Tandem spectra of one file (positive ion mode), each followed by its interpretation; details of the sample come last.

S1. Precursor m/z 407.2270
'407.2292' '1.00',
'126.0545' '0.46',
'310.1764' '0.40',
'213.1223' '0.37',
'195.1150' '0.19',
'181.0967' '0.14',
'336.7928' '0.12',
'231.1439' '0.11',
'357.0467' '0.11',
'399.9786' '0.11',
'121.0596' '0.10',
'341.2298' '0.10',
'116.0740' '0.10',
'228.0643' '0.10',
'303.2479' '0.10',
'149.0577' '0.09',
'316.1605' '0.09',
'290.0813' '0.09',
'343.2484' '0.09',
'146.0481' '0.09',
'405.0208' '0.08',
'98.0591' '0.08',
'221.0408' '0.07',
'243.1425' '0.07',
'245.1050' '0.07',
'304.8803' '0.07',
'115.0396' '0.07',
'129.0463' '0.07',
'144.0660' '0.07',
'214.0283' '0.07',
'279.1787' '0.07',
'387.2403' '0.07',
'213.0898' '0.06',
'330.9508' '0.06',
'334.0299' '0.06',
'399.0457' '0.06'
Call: Likely formula C20H30N4O5 ([M+H]+, ion C20H31N4O5+). This scan alone may not settle the call. (p = 0.71). Retention time: 36 s.
Ranked candidates for C20H30N4O5 [M+H]+: O=C(OC(=O)C1CCCN1C(=O)C1CCCN1)C1CCCN1C(=O)C1CCCN1 0.09; O=C(O)C1CCCN1C(=O)C1CCCN1C(=O)C1CCCN1C(=O)C1CCCN1 (in silico) 0.07; other 0.84
Fragment ions: 407.2292 C20H31N4O5+ precursor; 310.1764 C15H24N3O4+ (C5H7NO lost); 245.1050 C14H15NO3+•; 231.1439 C9H19N4O3+; 213.1223 C10H17N2O3+; 213.0898 C14H13O2+; 181.0967 C9H13N2O2+; 149.0577 C7H7N3O+•; 146.0481 C8H6N2O+•; 144.0660 C6H10NO3+; 126.0545 C6H8NO2+; 115.0396 C5H7O3+; 98.0591 C5H8NO+

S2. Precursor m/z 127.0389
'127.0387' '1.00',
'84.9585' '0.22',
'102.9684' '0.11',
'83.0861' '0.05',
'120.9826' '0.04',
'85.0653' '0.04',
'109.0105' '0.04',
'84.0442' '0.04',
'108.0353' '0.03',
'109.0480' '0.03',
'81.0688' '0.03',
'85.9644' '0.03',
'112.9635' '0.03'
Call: The ion is C6H7O3+. This scan alone may not settle the call. Retention time: 38 s.

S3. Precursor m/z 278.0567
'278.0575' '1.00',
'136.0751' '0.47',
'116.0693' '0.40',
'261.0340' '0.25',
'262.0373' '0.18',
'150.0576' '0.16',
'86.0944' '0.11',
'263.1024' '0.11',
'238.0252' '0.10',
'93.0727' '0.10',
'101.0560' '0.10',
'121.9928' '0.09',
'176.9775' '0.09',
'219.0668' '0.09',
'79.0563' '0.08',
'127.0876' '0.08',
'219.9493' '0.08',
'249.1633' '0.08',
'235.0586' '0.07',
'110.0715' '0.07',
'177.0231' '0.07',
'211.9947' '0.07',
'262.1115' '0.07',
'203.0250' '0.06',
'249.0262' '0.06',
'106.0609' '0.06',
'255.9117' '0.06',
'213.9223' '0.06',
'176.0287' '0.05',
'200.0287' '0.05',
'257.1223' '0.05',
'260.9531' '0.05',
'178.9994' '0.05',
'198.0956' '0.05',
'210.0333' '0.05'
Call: Best ion formula, uncertain: C10H13N3NaO3S+. Another ion of the same compound would help confirm this. Retention time: 40 s.

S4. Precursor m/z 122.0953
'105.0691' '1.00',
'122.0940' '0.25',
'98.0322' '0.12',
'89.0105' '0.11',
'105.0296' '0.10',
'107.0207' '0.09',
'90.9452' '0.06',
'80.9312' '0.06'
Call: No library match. No formula scored well. Neutral losses: NH3 to 105.0691. Small ions: 105.0691 C8H9+. Retention time: 44 s.

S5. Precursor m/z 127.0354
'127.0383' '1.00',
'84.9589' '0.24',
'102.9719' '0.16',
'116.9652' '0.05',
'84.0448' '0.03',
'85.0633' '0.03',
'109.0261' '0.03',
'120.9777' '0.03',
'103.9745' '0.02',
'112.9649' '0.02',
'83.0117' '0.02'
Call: Reads as inorganic or metal-containing ion. This scan alone may not settle the call. (p = 0.64). Retention time: 49 s.

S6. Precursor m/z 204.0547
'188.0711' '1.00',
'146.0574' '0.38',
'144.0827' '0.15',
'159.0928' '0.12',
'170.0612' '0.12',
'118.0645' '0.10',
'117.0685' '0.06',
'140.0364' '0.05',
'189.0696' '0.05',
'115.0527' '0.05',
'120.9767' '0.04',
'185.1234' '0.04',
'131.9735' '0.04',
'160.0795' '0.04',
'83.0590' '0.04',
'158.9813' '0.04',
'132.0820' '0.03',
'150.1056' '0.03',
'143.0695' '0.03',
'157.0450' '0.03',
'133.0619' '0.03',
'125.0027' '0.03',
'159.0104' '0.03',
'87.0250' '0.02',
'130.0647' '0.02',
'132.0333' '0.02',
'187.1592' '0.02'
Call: Reads as calcium adduct ion (CaC6H14NO4+). (p = 0.66). Retention time: 61 s.

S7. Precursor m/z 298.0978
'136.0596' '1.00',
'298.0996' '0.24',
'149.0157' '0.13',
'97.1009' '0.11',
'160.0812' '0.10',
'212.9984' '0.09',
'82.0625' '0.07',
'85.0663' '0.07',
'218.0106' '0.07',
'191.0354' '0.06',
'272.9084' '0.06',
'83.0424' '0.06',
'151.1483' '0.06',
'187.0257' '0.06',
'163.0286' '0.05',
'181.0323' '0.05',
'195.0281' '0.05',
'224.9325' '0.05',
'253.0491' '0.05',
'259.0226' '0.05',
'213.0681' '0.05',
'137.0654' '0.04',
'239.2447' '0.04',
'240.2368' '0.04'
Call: Tentatively 5'-methylthioadenosine, CSCC1OC(n2cnc3c(N)ncnc32)C(O)C1O (C11H15N5O3S, [M+H]+). This scan alone may not settle the call. (p = 0.52). Retention time: 62 s.
Ranked candidates for C11H15N5O3S [M+H]+: 5'-methylthioadenosine, CSCC1OC(n2cnc3c(N)ncnc32)C(O)C1O 0.52; CSC1C(O)C(CO)OC1n1cnc2c(N)ncnc21 0.04; other 0.44
Fragment ions: 298.0996 C11H16N5O3S+ precursor; 213.0681 C9H13N2O2S+ (C2H3N3O lost); 149.0157 C7H5N2S+; 97.1009 C7H13+

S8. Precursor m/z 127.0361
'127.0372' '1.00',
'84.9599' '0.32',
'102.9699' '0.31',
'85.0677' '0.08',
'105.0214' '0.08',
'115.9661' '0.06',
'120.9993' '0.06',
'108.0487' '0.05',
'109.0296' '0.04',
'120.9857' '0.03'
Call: Reads as inorganic or metal-containing ion. This scan alone may not settle the call. (p = 0.78). Retention time: 74 s.

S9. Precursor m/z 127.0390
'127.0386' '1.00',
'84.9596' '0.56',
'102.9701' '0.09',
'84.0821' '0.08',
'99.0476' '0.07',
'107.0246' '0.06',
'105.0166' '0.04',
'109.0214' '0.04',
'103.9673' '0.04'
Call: Reads as inorganic or metal-containing ion. (p = 0.80). Retention time: 81 s.

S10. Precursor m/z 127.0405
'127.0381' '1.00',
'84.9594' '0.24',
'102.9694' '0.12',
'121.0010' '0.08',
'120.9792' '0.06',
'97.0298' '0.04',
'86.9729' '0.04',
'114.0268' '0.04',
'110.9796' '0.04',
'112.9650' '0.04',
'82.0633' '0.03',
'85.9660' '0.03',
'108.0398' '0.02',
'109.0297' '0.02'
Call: Reads as inorganic or metal-containing ion. This scan alone may not settle the call. (p = 0.78). Retention time: 85 s.

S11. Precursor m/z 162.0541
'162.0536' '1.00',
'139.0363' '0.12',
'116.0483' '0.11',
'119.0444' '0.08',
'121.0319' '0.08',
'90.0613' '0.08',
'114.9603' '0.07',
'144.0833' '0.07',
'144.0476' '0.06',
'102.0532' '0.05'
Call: Best ion formula, uncertain: C9H8NO2+. This scan alone may not settle the call. Retention time: 87 s.

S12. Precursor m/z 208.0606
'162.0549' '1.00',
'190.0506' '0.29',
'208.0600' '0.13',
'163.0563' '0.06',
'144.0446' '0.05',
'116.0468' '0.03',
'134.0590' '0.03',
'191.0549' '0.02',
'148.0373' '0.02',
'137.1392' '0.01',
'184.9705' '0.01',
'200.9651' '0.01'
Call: Likely formula C10H9NO4 ([M+H]+, ion C10H10NO4+). This scan alone may not settle the call. (p = 0.92). Retention time: 87 s.
Ranked candidates for C10H9NO4 [M+H]+: 2-(6-hydroxy-2-oxo-1,3-dihydroindol-3-yl)acetic acid, O=C(O)CC1C(=O)Nc2cc(O)ccc21 0.15; 2-(5-hydroxy-2-oxo-1,3-dihydroindol-3-yl)acetic acid, O=C(O)CC1C(=O)Nc2ccc(O)cc21 (in silico) 0.06; other 0.79
Fragment ions: 208.0600 C10H10NO4+ precursor; 190.0506 C10H8NO3+ (H2O lost); 162.0549 C9H8NO2+ (CH2O2 lost); 144.0446 C9H6NO+ (CH2O2 + H2O lost)

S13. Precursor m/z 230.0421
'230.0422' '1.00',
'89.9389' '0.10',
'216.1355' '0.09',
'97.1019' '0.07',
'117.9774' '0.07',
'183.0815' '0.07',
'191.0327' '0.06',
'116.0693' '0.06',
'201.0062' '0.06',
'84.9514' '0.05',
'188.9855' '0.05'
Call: The ion is C10H9NNaO4+. Another ion of the same compound would help confirm this. Retention time: 87 s.

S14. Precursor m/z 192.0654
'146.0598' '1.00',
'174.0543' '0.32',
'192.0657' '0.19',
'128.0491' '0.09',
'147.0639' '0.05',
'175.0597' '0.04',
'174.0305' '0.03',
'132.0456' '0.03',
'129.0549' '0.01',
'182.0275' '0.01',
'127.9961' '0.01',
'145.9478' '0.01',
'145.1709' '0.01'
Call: Likely (2-oxo-2,3-dihydro-1H-indol-3-yl)acetic acid, O=C(O)CC1C(O)=Nc2ccccc21 (C10H9NO3, [M+H]+). Class: Indoles and derivatives. (p = 0.78). Retention time: 131 s.
Ranked candidates for C10H9NO3 [M+H]+: (2-oxo-2,3-dihydro-1H-indol-3-yl)acetic acid, O=C(O)CC1C(O)=Nc2ccccc21 0.78; 4-hydroxy-1,2-dihydroquinoline-2-carboxylic acid, O=C(O)C1C=C(O)c2ccccc2N1 0.03; other 0.19
Fragment ions: 192.0657 C10H10NO3+ precursor; 174.0543 C10H8NO2+ (H2O lost); 146.0598 C9H8NO+ (CH2O2 lost); 128.0491 C9H6N+ (CH2O2 + H2O lost)

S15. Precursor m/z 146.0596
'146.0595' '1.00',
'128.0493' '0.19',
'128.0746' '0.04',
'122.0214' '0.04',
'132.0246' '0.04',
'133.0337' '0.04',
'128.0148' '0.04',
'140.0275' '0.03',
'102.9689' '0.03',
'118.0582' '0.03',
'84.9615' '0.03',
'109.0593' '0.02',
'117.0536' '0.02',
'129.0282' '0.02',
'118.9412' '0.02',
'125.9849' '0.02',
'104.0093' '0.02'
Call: The ion is C9H8NO+. This scan alone may not settle the call. Retention time: 131 s.

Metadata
Sample origin: Homo sapiens
Instrument: impact
Sample metadata: clinical group: healthy; time: day 12; material: feces; method: C18 reverse phase, ESI positive, Maxis Impact HD; extract: ethanol-water (9:1)
Title: Malawi Legume Study
Tags: Stool, metabolomics
